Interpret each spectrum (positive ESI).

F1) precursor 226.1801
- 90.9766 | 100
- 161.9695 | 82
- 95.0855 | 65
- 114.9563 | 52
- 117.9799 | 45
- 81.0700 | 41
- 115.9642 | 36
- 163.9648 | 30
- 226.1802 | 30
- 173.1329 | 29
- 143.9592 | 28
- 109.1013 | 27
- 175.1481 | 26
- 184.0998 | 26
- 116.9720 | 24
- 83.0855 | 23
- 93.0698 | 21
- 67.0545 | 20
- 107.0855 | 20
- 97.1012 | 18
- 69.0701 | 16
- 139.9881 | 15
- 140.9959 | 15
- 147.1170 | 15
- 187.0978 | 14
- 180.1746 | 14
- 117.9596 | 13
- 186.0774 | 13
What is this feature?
Composition C13H24NO2+; not identified further. Another ion of the same compound would help confirm this. Much of the strong signal is not assigned to this ion. tR 461 s.

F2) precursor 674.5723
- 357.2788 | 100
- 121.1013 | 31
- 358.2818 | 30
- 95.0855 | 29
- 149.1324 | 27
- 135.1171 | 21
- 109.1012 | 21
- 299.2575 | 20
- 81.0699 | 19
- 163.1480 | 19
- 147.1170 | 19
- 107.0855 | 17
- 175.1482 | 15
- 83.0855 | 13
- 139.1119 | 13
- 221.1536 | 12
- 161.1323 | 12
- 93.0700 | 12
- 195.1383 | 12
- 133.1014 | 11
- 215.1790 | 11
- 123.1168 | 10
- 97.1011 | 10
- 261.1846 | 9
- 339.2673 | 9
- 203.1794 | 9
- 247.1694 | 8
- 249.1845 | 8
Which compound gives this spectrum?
Ion C42H76NO5+, likely [M+NH4]+ of C42H72O5; structure open. Class: Steroids and steroid derivatives. tR 487 s.
Possible structures for C42H72O5 [M+NH4]+ (probability): CCCCCCCCC=CCCCCCCCC(=O)OC1CC2CC(O)CCC2(C)C2CCC3(C)C(C(C)CCC(=O)O)CCC3C12: 0.16; CCCCCCCCC=CCCCCCCCC(=O)OC1CCC2(C)C(C1)CC(O)C1C2CCC2(C)C(C(C)CCC(=O)O)CCC12 (in silico): 0.06; something else: 0.78
Fragment ions: 357.2788: C24H37O2+; 339.2673: C24H35O+; 299.2575: C18H35O3+; 261.1846: C17H25O2+; 249.1845: C16H25O2+; 247.1694: C16H23O2+; 221.1536: C14H21O2+; 215.1790: C16H23+; 203.1794: C15H23+; 195.1383: C12H19O2+; 175.1482: C13H19+; 163.1480: C12H19+; 161.1323: C12H17+; 149.1324: C11H17+; 147.1170: C11H15+; 139.1119: C9H15O+; 135.1171: C10H15+; 133.1014: C10H13+; 123.1168: C9H15+; 121.1013: C9H13+; 109.1012: C8H13+; 107.0855: C8H11+; 97.1011: C7H13+; 95.0855: C7H11+; 93.0700: C7H9+; 83.0855: C6H11+; 81.0699: C6H9+

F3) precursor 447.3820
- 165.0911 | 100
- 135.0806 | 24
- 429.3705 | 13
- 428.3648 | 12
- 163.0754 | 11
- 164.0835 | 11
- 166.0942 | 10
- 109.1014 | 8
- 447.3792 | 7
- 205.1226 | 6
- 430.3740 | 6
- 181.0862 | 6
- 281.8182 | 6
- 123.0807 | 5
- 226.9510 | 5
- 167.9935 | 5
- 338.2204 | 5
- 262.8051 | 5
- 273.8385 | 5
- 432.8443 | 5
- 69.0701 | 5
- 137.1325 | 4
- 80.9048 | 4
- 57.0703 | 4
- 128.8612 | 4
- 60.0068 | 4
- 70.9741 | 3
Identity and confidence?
Ion C29H51O3+, likely [M+H]+ of C29H50O3; structure open. Class: Prenol lipids. tR 442 s.
Possible structures for C29H50O3 [M+H]+ (probability): Cc1c(C)c2c(c(C)c1O)CCC(C)(CCCC(C)CC(O)CC(C)CCCC(C)C)O2: 0.20; Cc1c(O)c(C)c2c(c1CO)OC(C)(CCCC(C)CCCC(C)CCCC(C)C)CC2: 0.08; Cc1c(C)c2c(c(C)c1O)CCC(C)(CCCC(C)CCCC(C)CCC(O)C(C)C)O2: 0.06; 13-hydroxy-alpha-tocopherol, Cc1c(C)c2c(c(C)c1O)CCC(C)(CCCC(C)CCCC(C)CCCC(C)CO)O2: 0.04; Cc1c(C)c2c(c(C)c1O)CCC(C)(CCCC(C)CCCC(C)CCCC(C)(C)O)O2: 0.03; something else: 0.59
Fragment ions: 447.3792: precursor; 428.3648: C29H48O2+•; 205.1226: C13H17O2+; 181.0862: C10H13O3+; 165.0911: C10H13O2+; 164.0835: C10H12O2+•; 163.0754: C10H11O2+; 137.1325: C10H17+; 135.0806: C9H11O+; 123.0807: C8H11O+; 109.1014: C8H13+; 69.0701: C5H9+; 57.0703: C4H9+

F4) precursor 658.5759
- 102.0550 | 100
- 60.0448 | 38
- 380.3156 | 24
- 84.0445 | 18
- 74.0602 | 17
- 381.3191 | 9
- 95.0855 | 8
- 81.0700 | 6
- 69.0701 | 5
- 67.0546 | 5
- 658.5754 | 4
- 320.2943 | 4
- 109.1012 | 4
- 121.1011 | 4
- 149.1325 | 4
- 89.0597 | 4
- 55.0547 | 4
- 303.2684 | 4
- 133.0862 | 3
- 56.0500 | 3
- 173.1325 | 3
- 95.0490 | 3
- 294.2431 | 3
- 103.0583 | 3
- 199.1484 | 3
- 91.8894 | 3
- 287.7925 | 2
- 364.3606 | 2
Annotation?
Tentative composition C40H77NNaO4+. Another ion of the same compound would help confirm this. tR 420 s.
Fragment ions: 658.5754: precursor; 380.3156: C23H42NO3+; 320.2943: C21H38NO+; 121.1011: C9H13+; 109.1012: C8H13+; 102.0550: C4H8NO2+; 95.0855: C7H11+; 84.0445: C4H6NO+; 81.0700: C6H9+; 74.0602: C3H8NO+; 69.0701: C5H9+; 67.0546: C5H7+; 60.0448: C2H6NO+

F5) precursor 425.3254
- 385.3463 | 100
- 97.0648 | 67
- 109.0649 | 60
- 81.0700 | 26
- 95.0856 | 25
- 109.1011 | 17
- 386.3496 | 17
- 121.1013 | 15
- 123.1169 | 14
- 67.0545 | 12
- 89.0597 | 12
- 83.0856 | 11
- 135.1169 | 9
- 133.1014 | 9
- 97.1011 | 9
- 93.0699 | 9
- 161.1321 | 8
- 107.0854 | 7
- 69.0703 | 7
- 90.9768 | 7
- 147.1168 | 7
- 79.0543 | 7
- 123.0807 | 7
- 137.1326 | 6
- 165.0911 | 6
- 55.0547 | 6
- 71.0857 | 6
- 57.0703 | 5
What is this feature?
Tentative composition C25H45O5+. Another ion of the same compound would help confirm this. tR 422 s.
Fragment ions: 165.0911: C10H13O2+; 161.1321: C12H17+; 147.1168: C11H15+; 137.1326: C10H17+; 135.1169: C10H15+; 133.1014: C10H13+; 123.1169: C9H15+; 123.0807: C8H11O+; 121.1013: C9H13+; 109.1011: C8H13+; 109.0649: C7H9O+; 107.0854: C8H11+; 97.1011: C7H13+; 97.0648: C6H9O+; 95.0856: C7H11+; 93.0699: C7H9+; 83.0856: C6H11+; 81.0700: C6H9+; 79.0543: C6H7+; 71.0857: C5H11+; 69.0703: C5H9+; 67.0545: C5H7+; 57.0703: C4H9+; 55.0547: C4H7+

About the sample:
Sample origin: Homo sapiens
Acquired on: Q Exactive
Preparation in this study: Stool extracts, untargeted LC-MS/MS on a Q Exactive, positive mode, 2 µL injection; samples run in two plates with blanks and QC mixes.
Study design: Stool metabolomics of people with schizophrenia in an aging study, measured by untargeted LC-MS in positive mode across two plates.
Clinical group: schizophrenia
Material: stool
Method: positive mode, Q Exactive
Title: Schizophrenia and aging study
